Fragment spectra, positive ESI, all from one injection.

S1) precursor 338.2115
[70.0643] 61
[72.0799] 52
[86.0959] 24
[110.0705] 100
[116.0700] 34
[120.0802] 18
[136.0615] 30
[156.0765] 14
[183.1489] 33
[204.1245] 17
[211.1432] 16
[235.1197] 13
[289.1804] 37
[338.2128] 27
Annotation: Low-mass fragments fit 116.0700 C5H10NO2+, 110.0705 C5H8N3+, 86.0959 C5H12N+, 72.0799 C4H10N+, 70.0643 C4H8N+. Often a marker: 110.0705 (histidine immonium), 86.0959 (leucine or isoleucine immonium), 70.0643 (proline immonium); isomers are possible. Formula: undetermined. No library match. Retention 250 s.

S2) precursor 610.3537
[70.0641] 27 = C4H8N+
[86.0959] 12 = C5H12N+
[167.0817] 5
[183.1485] 41
[184.1082] 8
[189.1235] 7
[195.0762] 8 = C9H11N2O3+
[211.1438] 26
[212.1029] 40
[286.1759] 29
[308.1609] 8 = C16H18N7+
[309.1556] 7
[325.1875] 10
[610.3557] 100 = C28H48N7O8+ precursor
Annotation: [M+H]+ of C28H47N7O8; a weak lead is CCC(C)C(N)C(=O)N1CCCC1C(=O)NC(CC(N)=O)C(=O)N1CCCC1C(=O)NC(C(=O)NCC(=O)O)C(C)CC or something close to it. Retention 250 s.

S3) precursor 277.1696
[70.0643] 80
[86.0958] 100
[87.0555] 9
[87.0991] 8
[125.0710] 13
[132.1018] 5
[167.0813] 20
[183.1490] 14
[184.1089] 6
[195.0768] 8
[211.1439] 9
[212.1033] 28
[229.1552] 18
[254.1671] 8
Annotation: Low-mass fragments fit 87.0555 C3H7N2O+, 86.0958 C5H12N+, 70.0643 C4H8N+. Often a marker: 86.0958 (leucine or isoleucine immonium), 70.0643 (proline immonium); isomers are possible. Ranked ion formulas (unconfirmed): C19H21N2+, score 0.15. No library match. Retention 253 s.

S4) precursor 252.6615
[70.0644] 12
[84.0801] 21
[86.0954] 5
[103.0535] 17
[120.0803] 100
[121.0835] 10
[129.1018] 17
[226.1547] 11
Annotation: Formula: undetermined. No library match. Retention 254 s.

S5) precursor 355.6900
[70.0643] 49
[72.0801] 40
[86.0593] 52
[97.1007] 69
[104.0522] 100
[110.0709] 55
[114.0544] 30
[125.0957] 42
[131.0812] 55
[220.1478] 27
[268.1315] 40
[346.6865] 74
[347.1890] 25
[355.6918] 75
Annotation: Low-mass fragments fit 131.0812 C5H11N2O2+, 125.0957 C8H13O+, 114.0544 C5H8NO2+, 110.0709 C5H8N3+, 97.1007 C7H13+, 86.0593 C4H8NO+, 72.0801 C4H10N+, 70.0643 C4H8N+. Often a marker: 110.0709 (histidine immonium), 70.0643 (proline immonium); isomers are possible. Formula: undetermined. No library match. Retention 257 s.

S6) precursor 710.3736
[70.0641] 11 = C4H8N+
[72.0794] 10 = C4H10N+
[86.0592] 14 = C4H8NO+
[89.1062] 9 = C4H13N2+
[104.0528] 14 = C4H10NS+
[131.0810] 8 = C5H11N2O2+
[215.1384] 9 = C10H19N2O3+
[220.1473] 24 = C9H22N3OS+
[298.1766] 8 = C15H20N7+
[307.1798] 18
[438.2026] 11
[491.2366] 9 = C17H39N4O10S+
[708.4285] 10
[710.3757] 100 = C29H56N7O11S+ precursor
Annotation: Ion formula probably C29H56N7O11S+. Retention 259 s.

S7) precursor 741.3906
[70.0639] 17 = C4H8N+
[155.0807] 24 = C7H11N2O2+
[183.1485] 20
[217.1327] 15 = C13H17N2O+
[230.1127] 62 = C9H16N3O4+
[240.1702] 9 = C12H22N3O2+
[245.1277] 10 = C14H17N2O2+
[252.1333] 15 = C12H18N3O3+
[302.1493] 10 = C16H20N3O3+
[337.2228] 42
[338.2260] 9
[365.2176] 23
[484.2916] 22
[741.3912] 100 = C36H53N8O9+ precursor
Annotation: Likely formula C36H52N8O9 ([M+H]+, ion C36H53N8O9+). Retention 261 s.
Possible structures for C36H52N8O9 [M+H]+ (probability): 0.47 CCC(C)C(NC(=O)C1CCCN1C(=O)CNC(=O)C1CCCN1C(=O)C(N)Cc1ccccc1)C(=O)N1CCCC1C(=O)NC(CC(N)=O)C(=O)O | 0.53 something else

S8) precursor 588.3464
[70.0641] 77 = C4H8N+
[116.0699] 21 = C5H10NO2+
[122.0705] 34 = C6H8N3+
[155.0809] 16 = C7H11N2O2+
[169.1329] 80 = C9H17N2O+
[183.1484] 84
[197.1278] 35 = C10H17N2O2+
[211.1439] 40
[235.1547] 44 = C12H19N4O+
[263.1464] 100
[286.1755] 17
[326.1706] 20
[326.2071] 22
[588.3469] 89 = C29H46N7O6+ precursor
Annotation: Likely formula C29H45N7O6 ([M+H]+, ion C29H46N7O6+). Retention 263 s.

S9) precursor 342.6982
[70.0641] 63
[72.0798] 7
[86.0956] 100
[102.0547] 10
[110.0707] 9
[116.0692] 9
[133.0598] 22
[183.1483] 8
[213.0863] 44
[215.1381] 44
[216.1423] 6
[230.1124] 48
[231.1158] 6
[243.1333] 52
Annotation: Low-mass fragments fit 110.0707 C5H8N3+, 102.0547 C4H8NO2+, 86.0956 C5H12N+, 72.0798 C4H10N+, 70.0641 C4H8N+. Often a marker: 86.0956 (leucine or isoleucine immonium), 70.0641 (proline immonium); isomers are possible. Formula: undetermined. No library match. Retention 264 s.

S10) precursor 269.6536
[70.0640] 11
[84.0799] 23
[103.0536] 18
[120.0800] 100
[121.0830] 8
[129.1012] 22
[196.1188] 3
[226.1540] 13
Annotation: Formula: undetermined. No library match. Retention 264 s.

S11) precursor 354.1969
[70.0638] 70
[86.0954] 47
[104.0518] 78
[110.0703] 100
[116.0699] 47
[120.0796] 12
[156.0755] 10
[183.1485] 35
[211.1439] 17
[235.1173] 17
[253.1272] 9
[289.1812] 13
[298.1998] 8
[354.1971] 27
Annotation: Low-mass fragments fit 156.0755 C6H10N3O2+, 116.0699 C5H10NO2+, 110.0703 C5H8N3+, 86.0954 C5H12N+. Often a marker: 110.0703 (histidine immonium), 86.0954 (leucine or isoleucine immonium); isomers are possible. Formula: undetermined. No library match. Retention 265 s.

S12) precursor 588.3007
[70.0640] 63 = C4H8N+
[120.0801] 12
[122.0707] 8 = C6H8N3+
[166.0857] 17 = C9H12NO2+
[169.1328] 92 = C9H17N2O+
[181.0966] 19 = C9H13N2O2+
[183.1487] 23
[197.1278] 41 = C10H17N2O2+
[209.0919] 13 = C10H13N2O3+
[211.1438] 11
[235.1551] 10
[263.1404] 59 = C17H17N3+•
[326.1706] 22
[588.3022] 100 = C29H42N5O8+ precursor
Annotation: [M+H]+ of C29H41N5O8; a weak lead is CC(C)C(NC(=O)C1CCCN1)C(=O)NC(CCC(=O)O)C(=O)N1CCCC1C(=O)NC(Cc1ccccc1)C(=O)O or something close to it. Retention 265 s.
Possible structures for C29H41N5O8 [M+H]+ (probability): 0.51 CC(C)C(NC(=O)C1CCCN1)C(=O)NC(CCC(=O)O)C(=O)N1CCCC1C(=O)NC(Cc1ccccc1)C(=O)O | 0.49 something else

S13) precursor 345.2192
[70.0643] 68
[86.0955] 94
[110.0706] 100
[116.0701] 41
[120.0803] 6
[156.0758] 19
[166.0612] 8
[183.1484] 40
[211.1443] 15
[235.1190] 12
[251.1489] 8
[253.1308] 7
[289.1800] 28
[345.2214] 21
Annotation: Low-mass fragments fit 116.0701 C5H10NO2+, 110.0706 C5H8N3+, 86.0955 C5H12N+, 70.0643 C4H8N+. Often a marker: 110.0706 (histidine immonium), 86.0955 (leucine or isoleucine immonium), 70.0643 (proline immonium); isomers are possible. Formula: undetermined. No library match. Retention 267 s.

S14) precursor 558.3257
[70.0641] 30 = C4H8N+
[72.0799] 5 = C4H10N+
[86.0958] 5 = C5H12N+
[98.0592] 4 = C5H8NO+
[120.0806] 5
[126.0540] 7 = C6H8NO2+
[171.1482] 6 = C9H19N2O+
[183.1487] 7
[211.1437] 4
[263.1388] 57 = C14H19N2O3+
[264.1418] 9
[360.1911] 100
[361.1945] 20
[558.3270] 10 = C29H44N5O6+ precursor
Annotation: [M+H]+ of C29H43N5O6; probably CC(C)C(N)C(=O)NC(C(=O)N1CCCC1C(=O)N1CCCC1C(=O)NC(Cc1ccccc1)C(=O)O)C(C)C or a near isomer. Class: Polypeptides. Retention 270 s.
Possible structures for C29H43N5O6 [M+H]+ (probability): 0.78 CC(C)C(N)C(=O)NC(C(=O)N1CCCC1C(=O)N1CCCC1C(=O)NC(Cc1ccccc1)C(=O)O)C(C)C | 0.22 something else

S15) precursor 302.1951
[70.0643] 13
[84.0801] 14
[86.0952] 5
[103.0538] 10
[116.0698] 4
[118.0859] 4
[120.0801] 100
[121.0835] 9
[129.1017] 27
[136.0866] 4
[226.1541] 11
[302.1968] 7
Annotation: Ranked ion formulas (unconfirmed): C15H28NO5+, score 0.64. The first would be C15H27NO5 as [M+H]+. Under C15H28NO5+: peaks explained: 103.0538 C8H7+, 86.0952 C5H12N+, 84.0801 C5H10N+, 70.0643 C4H8N+. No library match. Retention 270 s.

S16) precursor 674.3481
[70.0640] 36 = C4H8N+
[120.0799] 30
[126.0541] 5 = C6H8NO2+
[198.1221] 5 = C9H16N3O2+
[217.1327] 32 = C13H17N2O+
[218.1363] 5
[226.1180] 22 = C10H16N3O3+
[245.1277] 15 = C14H17N2O2+
[313.1501] 5
[315.1657] 5 = C13H23N4O5+
[323.1699] 6 = C15H23N4O4+
[430.2278] 13 = C18H32N5O7+
[527.2816] 15
[674.3485] 100 = C32H48N7O9+ precursor
Annotation: [M+H]+ of C32H47N7O9; probably CC(C)C(NC(=O)C(CO)NC(=O)C(CCC(N)=O)NC(=O)C1CCCN1C(=O)C1CCCN1C(=O)C(N)Cc1ccccc1)C(=O)O or a near isomer. Class: Polypeptides. Retention 271 s.
Possible structures for C32H47N7O9 [M+H]+ (probability): 0.77 CC(C)C(NC(=O)C(CO)NC(=O)C(CCC(N)=O)NC(=O)C1CCCN1C(=O)C1CCCN1C(=O)C(N)Cc1ccccc1)C(=O)O | 0.23 something else

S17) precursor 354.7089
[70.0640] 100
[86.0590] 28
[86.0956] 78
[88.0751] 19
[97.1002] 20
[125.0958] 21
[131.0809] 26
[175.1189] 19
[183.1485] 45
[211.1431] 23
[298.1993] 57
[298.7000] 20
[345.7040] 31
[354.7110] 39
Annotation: Low-mass fragments fit 131.0809 C5H11N2O2+, 125.0958 C8H13O+, 97.1002 C7H13+, 88.0751 C4H10NO+, 86.0956 C5H12N+, 86.0590 C4H8NO+. Often a marker: 86.0956 (leucine or isoleucine immonium); isomers are possible. Formula: undetermined. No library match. Retention 273 s.

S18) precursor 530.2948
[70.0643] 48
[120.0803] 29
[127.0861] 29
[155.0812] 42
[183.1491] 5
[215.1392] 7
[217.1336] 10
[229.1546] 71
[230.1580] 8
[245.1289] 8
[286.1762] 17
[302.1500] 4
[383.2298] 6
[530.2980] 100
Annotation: Low-mass fragments fit 155.0812 C7H11N2O2+, 127.0861 C6H11N2O+, 70.0643 C4H8N+. Often a marker: 70.0643 (proline immonium); isomers are possible. Formula: undetermined. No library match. Retention 274 s.

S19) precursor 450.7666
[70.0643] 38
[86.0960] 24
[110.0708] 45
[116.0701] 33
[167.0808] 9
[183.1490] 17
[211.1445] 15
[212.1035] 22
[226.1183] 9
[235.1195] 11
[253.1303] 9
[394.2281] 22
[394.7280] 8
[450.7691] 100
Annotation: Low-mass fragments fit 167.0808 C8H11N2O2+, 116.0701 C5H10NO2+, 110.0708 C5H8N3+, 86.0960 C5H12N+, 70.0643 C4H8N+. Often a marker: 110.0708 (histidine immonium), 86.0960 (leucine or isoleucine immonium), 70.0643 (proline immonium); isomers are possible. Formula: undetermined. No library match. Retention 274 s.

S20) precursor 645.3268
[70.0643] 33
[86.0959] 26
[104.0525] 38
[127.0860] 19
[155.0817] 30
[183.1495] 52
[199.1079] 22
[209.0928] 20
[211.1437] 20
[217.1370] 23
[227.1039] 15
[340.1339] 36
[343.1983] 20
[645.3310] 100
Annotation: Low-mass fragments fit 127.0860 C6H11N2O+, 86.0959 C5H12N+, 70.0643 C4H8N+. Often a marker: 86.0959 (leucine or isoleucine immonium), 70.0643 (proline immonium); isomers are possible. Formula: undetermined. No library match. Retention 274 s.

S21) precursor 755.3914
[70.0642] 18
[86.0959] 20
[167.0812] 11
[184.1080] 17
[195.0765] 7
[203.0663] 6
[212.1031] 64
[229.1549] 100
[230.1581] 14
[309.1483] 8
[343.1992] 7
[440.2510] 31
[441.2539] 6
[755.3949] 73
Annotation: Low-mass fragments fit 86.0959 C5H12N+, 70.0642 C4H8N+. Often a marker: 86.0959 (leucine or isoleucine immonium), 70.0642 (proline immonium); isomers are possible. Formula: undetermined. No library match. Retention 275 s.

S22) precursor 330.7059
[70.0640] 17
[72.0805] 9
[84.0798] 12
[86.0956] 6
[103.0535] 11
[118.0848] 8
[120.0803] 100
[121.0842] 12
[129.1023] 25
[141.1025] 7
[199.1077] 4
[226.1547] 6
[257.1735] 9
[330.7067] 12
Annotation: Low-mass fragments fit 129.1023 C6H13N2O+, 103.0535 C8H7+, 86.0956 C5H12N+, 84.0798 C5H10N+, 72.0805 C4H10N+. Formula: undetermined. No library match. Retention 277 s.

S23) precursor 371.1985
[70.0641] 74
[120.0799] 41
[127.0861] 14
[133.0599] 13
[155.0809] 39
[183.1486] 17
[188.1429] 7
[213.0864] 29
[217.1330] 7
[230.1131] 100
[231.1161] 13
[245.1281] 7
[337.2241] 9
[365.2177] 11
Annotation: Low-mass fragments fit 155.0809 C7H11N2O2+, 127.0861 C6H11N2O+, 70.0641 C4H8N+. Often a marker: 70.0641 (proline immonium); isomers are possible. Formula: undetermined. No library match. Retention 278 s.

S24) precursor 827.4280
[120.0799] 15
[195.1120] 7 = C10H15N2O2+
[217.1332] 12 = C13H17N2O+
[245.1247] 28 = C10H13N8+
[342.1805] 25 = C19H24N3O3+
[355.1606] 6
[358.2125] 12
[427.2694] 11
[455.2642] 21
[472.2900] 8
[486.2693] 9
[555.3276] 6
[583.3227] 15
[827.4278] 100 = C40H59N8O11+ precursor
Annotation: Likely formula C40H58N8O11 ([M+H]+, ion C40H59N8O11+). This scan alone may not settle the call. Retention 282 s.

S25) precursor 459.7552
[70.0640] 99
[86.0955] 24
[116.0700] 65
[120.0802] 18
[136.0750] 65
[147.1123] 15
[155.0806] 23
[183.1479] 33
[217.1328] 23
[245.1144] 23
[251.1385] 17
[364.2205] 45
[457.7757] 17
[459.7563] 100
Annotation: Low-mass fragments fit 155.0806 C7H11N2O2+, 147.1123 C6H15N2O2+, 136.0750 C8H10NO+, 116.0700 C5H10NO2+, 86.0955 C5H12N+. Often a marker: 136.0750 (tyrosine immonium), 86.0955 (leucine or isoleucine immonium); isomers are possible. Formula: undetermined. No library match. Retention 283 s.

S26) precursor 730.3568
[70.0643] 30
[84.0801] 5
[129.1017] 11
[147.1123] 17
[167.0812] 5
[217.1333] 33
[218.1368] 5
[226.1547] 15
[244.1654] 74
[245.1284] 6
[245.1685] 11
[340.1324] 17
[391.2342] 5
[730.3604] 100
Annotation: Low-mass fragments fit 147.1123 C6H15N2O2+, 129.1017 C6H13N2O+, 84.0801 C5H10N+, 70.0643 C4H8N+. Often a marker: 70.0643 (proline immonium); isomers are possible. Formula: undetermined. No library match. Retention 286 s.

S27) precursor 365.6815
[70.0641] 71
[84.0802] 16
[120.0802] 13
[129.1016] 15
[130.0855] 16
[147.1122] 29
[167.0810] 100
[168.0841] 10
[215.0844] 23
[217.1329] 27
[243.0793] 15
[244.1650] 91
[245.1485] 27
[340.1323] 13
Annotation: Low-mass fragments fit 147.1122 C6H15N2O2+, 130.0855 C6H12NO2+, 129.1016 C6H13N2O+, 84.0802 C5H10N+, 70.0641 C4H8N+. Often a marker: 84.0802 (lysine or pipecolate immonium), 70.0641 (proline immonium); isomers are possible. Formula: undetermined. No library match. Retention 287 s.

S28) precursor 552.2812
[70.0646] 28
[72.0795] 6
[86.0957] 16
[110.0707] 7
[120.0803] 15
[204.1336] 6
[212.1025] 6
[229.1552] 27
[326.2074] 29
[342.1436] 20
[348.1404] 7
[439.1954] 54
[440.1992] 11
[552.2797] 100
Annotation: Low-mass fragments fit 110.0707 C5H8N3+, 86.0957 C5H12N+, 70.0646 C4H8N+. Often a marker: 86.0957 (leucine or isoleucine immonium), 70.0646 (proline immonium); isomers are possible. Formula: undetermined. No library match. Retention 288 s.

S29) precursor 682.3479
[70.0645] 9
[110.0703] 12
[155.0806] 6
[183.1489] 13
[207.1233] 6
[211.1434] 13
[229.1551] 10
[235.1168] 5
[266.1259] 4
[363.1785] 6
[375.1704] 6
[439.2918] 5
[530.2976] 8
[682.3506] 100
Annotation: Low-mass fragments fit 155.0806 C7H11N2O2+, 110.0703 C5H8N3+, 70.0645 C4H8N+. Often a marker: 110.0703 (histidine immonium), 70.0645 (proline immonium); isomers are possible. Formula: undetermined. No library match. Retention 288 s.

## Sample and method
Source: Burkholderia
Mass spectrometer: impact
Preparation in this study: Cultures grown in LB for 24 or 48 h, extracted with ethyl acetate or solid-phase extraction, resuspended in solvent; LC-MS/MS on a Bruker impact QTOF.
Strain: Burkholderia multivorans ATCC 17616
Time: 24 h
Extract: solid-phase extraction
Medium: LB
Title: Burkholderia trimethoprim LB
